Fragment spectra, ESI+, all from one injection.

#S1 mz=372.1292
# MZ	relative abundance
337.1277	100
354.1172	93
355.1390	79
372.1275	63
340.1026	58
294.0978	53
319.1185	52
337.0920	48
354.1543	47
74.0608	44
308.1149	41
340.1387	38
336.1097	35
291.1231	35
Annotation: Ion formula probably C16H22NO9+. Eluted at 4.1 min.

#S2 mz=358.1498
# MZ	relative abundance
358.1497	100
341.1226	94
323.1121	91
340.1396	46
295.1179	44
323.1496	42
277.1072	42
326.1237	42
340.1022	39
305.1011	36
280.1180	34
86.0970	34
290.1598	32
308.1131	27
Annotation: Ion formula probably C16H24NO8+. Eluted at 4.1 min.
Peak formulas, by exact mass: 86.0970 C5H12N+ | 277.1072 C15H17O5+ | 280.1180 C14H18NO5+ | 295.1179 C15H19O6+ | 308.1131 C15H18NO6+ | 326.1237 C15H20NO7+ | 340.1396 C16H22NO7+ | 358.1497 precursor

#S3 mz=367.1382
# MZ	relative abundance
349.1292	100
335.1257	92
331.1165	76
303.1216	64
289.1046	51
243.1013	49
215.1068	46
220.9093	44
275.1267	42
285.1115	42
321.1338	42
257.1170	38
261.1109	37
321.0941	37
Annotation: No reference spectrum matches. Formula: undetermined. Precursor loses H2O to 349.1292, CH2O2 to 321.1338. Eluted at 4.1 min.

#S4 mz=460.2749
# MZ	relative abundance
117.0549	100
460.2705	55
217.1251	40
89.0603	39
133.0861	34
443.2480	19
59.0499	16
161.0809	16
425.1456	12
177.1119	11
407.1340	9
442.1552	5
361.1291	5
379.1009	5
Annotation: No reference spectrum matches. Formula: undetermined. Low-mass fragments fit 161.0809 C7H13O4+, 133.0861 C6H13O3+, 117.0549 C5H9O3+, 89.0603 C4H9O2+. Often a marker: 133.0861 (polyethylene glycol unit), 89.0603 (polyethylene glycol unit); isomers are possible. Eluted at 4.1 min.

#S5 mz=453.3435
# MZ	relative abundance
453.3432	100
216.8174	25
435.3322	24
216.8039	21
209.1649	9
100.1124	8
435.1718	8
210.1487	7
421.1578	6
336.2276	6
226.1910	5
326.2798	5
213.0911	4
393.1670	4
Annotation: Ion formula probably C24H45N4O4+. This spectrum alone may not be enough to confirm it. Eluted at 4.1 min.

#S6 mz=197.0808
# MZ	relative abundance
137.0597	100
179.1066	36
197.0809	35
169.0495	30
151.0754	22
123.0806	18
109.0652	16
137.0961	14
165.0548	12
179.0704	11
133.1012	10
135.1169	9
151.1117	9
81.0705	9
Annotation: C10H13O4+; most likely C10H12O4 as [M+H]+. No structure assigned. Eluted at 4.2 min.
Peak formulas, by exact mass: 81.0705 C6H9+ | 109.0652 C7H9O+ | 123.0806 C8H11O+ | 137.0597 C8H9O2+ | 151.0754 C9H11O2+ | 165.0548 C9H9O3+ | 169.0495 C8H9O4+ | 179.0704 C10H11O3+ | 197.0809 precursor

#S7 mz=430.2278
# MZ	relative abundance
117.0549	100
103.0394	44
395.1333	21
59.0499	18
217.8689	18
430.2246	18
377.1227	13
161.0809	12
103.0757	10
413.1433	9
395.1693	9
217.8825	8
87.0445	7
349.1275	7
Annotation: [M+NH4]+ of C17H32O11; best candidate, uncertain: COC(=O)COCCOCCOCCOCCOCCOCCOCC(=O)O. Likely class: Carboxylic acids and derivatives. Eluted at 4.2 min.
Structure candidates for C17H32O11 [M+NH4]+, most likely first: COC(=O)COCCOCCOCCOCCOCCOCCOCC(=O)O 52% | none of these 48%
Peak formulas, by exact mass: 59.0499 C3H7O+ | 87.0445 C4H7O2+ | 103.0394 C4H7O3+ | 103.0757 C5H11O2+ | 117.0549 C5H9O3+ | 161.0809 C7H13O4+ | 430.2246 precursor

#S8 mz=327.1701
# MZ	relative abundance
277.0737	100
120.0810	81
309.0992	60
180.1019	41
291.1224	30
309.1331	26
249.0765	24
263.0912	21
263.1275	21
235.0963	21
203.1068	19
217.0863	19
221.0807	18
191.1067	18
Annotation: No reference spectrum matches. Formula: undetermined. Low-mass fragments fit 120.0810 C8H10N+. Often a marker: 120.0810 (phenylalanine immonium); isomers are possible. Eluted at 4.2 min.

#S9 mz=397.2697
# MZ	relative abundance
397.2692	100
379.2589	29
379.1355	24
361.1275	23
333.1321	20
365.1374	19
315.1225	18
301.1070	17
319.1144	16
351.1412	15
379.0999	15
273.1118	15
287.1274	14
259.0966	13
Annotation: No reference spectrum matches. Formula: undetermined. Eluted at 4.2 min.

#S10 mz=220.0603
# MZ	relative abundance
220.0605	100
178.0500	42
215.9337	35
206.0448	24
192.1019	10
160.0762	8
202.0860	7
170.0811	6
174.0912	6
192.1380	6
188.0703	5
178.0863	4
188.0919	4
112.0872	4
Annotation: C11H10NO4+; most likely C11H9NO4 as [M+H]+. No structure assigned. Eluted at 4.2 min.

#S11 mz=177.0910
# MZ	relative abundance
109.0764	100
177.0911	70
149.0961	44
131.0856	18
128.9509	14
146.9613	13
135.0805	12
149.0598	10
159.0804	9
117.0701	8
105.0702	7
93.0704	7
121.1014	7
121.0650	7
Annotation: The ion is C11H13O2+. Eluted at 4.3 min.

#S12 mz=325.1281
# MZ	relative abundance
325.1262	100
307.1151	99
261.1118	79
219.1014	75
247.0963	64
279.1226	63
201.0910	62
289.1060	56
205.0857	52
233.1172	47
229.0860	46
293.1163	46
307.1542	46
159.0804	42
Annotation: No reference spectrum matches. Formula: undetermined. Precursor loses CH2O2 to 279.1226, CH2O2 + H2O to 261.1118. Low-mass fragments fit 159.0804 C11H11O+. Eluted at 4.4 min.

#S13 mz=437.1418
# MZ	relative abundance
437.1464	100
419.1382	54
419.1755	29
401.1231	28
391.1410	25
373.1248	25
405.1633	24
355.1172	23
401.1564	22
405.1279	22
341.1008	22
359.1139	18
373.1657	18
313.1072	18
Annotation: C21H25O10+; most likely C21H24O10 as [M+H]+. No structure assigned. Eluted at 4.4 min.

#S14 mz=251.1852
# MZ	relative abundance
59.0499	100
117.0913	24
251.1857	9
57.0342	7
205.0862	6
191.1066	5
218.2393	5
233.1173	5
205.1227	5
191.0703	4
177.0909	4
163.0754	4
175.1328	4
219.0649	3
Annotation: C12H27O5+; most likely C12H26O5 as [M+H]+. No structure assigned. Likely class: Organooxygen compounds. This scan alone may not settle the call. Eluted at 4.4 min.
Structure candidates for C12H26O5 [M+H]+, most likely first: Tetrapropylene glycol, CC(O)COC(C)COC(C)COC(C)CO 47% | CC(O)COC(C)COCC(C)OCC(C)O 5% | 1-[2-[2-(2-hydroxypropoxy)propoxy]propoxy]propan-2-ol, CC(O)COCC(C)OCC(C)OCC(C)O 5% | CC(O)COCC(C)OC(C)COCC(C)O 4% | none of these 39%
Peak formulas, by exact mass: 57.0342 C3H5O+ | 59.0499 C3H7O+ | 117.0913 C6H13O2+ | 251.1857 precursor

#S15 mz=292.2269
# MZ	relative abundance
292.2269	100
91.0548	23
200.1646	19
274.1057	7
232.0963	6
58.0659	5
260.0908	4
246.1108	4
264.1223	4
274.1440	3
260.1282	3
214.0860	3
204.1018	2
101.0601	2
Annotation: C18H30NO2+; most likely C18H30NO2 as [M]+. No structure assigned. Eluted at 4.4 min.
Structure candidates, most likely first: C[N+](C)(CCCCCCCCC(=O)O)Cc1ccccc1 as [M]+ (in silico) 16% | 11-(benzylamino)undecanoic acid, O=C(O)CCCCCCCCCCNCc1ccccc1 as [M+H]+ 5% | none of these 79%
Peak formulas, by exact mass: 58.0659 C3H8N+ | 91.0548 C7H7+ | 101.0601 C5H9O2+ | 200.1646 C11H22NO2+ | 292.2269 precursor

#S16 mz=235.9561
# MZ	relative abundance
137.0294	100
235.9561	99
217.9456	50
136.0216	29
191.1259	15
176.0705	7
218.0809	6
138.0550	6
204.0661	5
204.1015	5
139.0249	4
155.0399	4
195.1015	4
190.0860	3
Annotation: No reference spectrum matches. Formula: undetermined. Precursor loses H2O to 217.9456. Eluted at 4.5 min.

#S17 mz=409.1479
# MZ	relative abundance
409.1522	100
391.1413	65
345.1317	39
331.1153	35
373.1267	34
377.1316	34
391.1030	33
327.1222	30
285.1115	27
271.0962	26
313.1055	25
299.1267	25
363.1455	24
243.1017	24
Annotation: Ion formula probably C20H25O9+. This scan alone may not settle the call. Eluted at 4.5 min.

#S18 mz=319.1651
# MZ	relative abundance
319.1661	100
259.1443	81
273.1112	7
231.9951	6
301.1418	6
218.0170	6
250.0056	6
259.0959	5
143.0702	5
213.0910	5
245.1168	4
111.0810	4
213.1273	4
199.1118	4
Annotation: Ion formula probably C17H23N2O4+. Eluted at 4.5 min.
Peak formulas, by exact mass: 111.0810 C7H11O+ | 143.0702 C7H11O3+ | 199.1118 C14H15O+ | 213.0910 C14H13O2+ | 213.1273 C15H17O+ | 245.1168 C15H17O3+ | 259.1443 C15H19N2O2+ | 319.1661 precursor

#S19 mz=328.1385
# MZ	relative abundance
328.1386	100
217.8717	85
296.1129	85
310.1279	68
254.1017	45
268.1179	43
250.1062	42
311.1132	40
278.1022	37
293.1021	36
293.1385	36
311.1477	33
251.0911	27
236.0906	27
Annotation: Ion formula probably C15H22NO7+. Eluted at 4.5 min.
Peak formulas, by exact mass: 251.0911 C13H15O5+ | 268.1179 C13H18NO5+ | 278.1022 C14H16NO5+ | 293.1021 C15H17O6+ | 296.1129 C14H18NO6+ | 311.1132 C15H19O7+ | 328.1386 precursor

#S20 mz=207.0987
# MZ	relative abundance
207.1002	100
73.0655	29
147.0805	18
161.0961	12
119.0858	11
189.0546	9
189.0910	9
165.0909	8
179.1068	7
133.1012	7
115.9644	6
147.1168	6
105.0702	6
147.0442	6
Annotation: C10H16NaO3+; most likely C10H16O3 as [M+Na]+. No structure assigned. Eluted at 4.6 min.
Peak formulas, by exact mass: 73.0655 C4H9O+ | 105.0702 C8H9+ | 119.0858 C9H11+ | 133.1012 C10H13+ | 147.0805 C10H11O+ | 165.0909 C10H13O2+ | 207.1002 precursor

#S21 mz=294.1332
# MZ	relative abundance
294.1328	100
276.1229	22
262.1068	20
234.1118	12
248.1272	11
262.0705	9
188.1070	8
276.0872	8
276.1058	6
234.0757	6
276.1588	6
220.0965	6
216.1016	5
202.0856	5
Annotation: The ion is C15H20NO5+. Eluted at 4.6 min.

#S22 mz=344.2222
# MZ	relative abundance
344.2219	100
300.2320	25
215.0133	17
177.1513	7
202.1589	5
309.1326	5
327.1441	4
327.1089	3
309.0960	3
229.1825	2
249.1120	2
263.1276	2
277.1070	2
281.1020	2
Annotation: Ion formula probably C21H30NO3+. Eluted at 4.6 min.
Peak formulas, by exact mass: 177.1513 C12H19N+• | 202.1589 C14H20N+ | 300.2320 C20H30NO+ | 344.2219 precursor

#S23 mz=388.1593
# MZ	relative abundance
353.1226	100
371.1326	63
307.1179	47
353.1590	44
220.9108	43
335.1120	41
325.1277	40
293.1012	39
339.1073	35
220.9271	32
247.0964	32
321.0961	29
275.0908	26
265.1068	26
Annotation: Ion formula probably C17H26NO9+. This scan alone may not settle the call. Eluted at 4.6 min.

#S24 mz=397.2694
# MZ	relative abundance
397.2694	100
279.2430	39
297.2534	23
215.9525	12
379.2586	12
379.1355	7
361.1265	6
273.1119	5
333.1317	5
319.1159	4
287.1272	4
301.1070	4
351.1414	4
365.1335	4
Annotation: Ion formula probably C21H37N2O5+. Eluted at 4.6 min.
Peak formulas, by exact mass: 279.2430 C17H31N2O+ | 297.2534 C17H33N2O2+ | 397.2694 precursor

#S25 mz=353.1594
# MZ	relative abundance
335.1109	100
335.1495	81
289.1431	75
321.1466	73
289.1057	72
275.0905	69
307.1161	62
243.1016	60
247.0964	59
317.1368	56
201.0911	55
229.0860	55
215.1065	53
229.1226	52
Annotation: C18H25O7+; most likely C18H24O7 as [M+H]+. No structure assigned. Eluted at 4.6 min.
Peak formulas, by exact mass: 201.0911 C13H13O2+ | 215.1065 C14H15O2+ | 229.1226 C15H17O2+ | 243.1016 C15H15O3+ | 247.0964 C14H15O4+ | 289.1431 C17H21O4+ | 335.1495 C18H23O6+

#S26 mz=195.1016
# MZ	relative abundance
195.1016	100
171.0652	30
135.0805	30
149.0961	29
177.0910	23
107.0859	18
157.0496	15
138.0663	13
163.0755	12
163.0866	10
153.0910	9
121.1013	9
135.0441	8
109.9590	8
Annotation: C11H15O3+; most likely C11H14O3 as [M+H]+. No structure assigned. Eluted at 4.6 min.
Peak formulas, by exact mass: 107.0859 C8H11+ | 121.1013 C9H13+ | 135.0441 C8H7O2+ | 135.0805 C9H11O+ | 149.0961 C10H13O+ | 153.0910 C9H13O2+ | 163.0755 C10H11O2+ | 177.0910 C11H13O2+ | 195.1016 precursor

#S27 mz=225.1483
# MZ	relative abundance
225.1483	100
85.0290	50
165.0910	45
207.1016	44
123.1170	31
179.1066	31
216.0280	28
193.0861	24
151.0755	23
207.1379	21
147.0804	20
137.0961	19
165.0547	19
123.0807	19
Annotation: C13H21O3+; most likely C13H20O3 as [M+H]+. No structure assigned. Eluted at 4.6 min.
Peak formulas, by exact mass: 85.0290 C4H5O2+ | 123.0807 C8H11O+ | 123.1170 C9H15+ | 137.0961 C9H13O+ | 147.0804 C10H11O+ | 151.0755 C9H11O2+ | 165.0910 C10H13O2+ | 179.1066 C11H15O2+ | 207.1379 C13H19O2+ | 225.1483 precursor

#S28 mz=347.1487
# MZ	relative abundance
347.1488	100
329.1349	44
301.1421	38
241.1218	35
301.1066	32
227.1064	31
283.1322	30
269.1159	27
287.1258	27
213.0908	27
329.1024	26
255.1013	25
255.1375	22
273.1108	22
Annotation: C19H23O6+; most likely C19H22O6 as [M+H]+. No structure assigned. Eluted at 4.6 min.
Peak formulas, by exact mass: 213.0908 C14H13O2+ | 227.1064 C15H15O2+ | 255.1013 C16H15O3+ | 347.1488 precursor

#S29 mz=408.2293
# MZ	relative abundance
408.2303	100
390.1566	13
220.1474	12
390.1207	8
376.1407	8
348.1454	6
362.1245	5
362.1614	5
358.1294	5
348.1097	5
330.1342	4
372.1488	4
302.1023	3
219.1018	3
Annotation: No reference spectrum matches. Formula: undetermined. Eluted at 4.7 min.

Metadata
Source given for the study: Synechococcus and Environmental
Instrument: Q-Exactive HF
Preparation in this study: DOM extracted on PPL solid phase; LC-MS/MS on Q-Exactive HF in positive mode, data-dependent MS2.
Study design: An interlaboratory comparison of dissolved organic matter (DOM) samples analysed by LC-MS/MS in one lab. Samples include environmental and Synechococcus-derived DOM extracts, with dilution or mixing series, plus blanks and a QC mix.
Method: Q-Exactive HF, positive mode, MS2
Project: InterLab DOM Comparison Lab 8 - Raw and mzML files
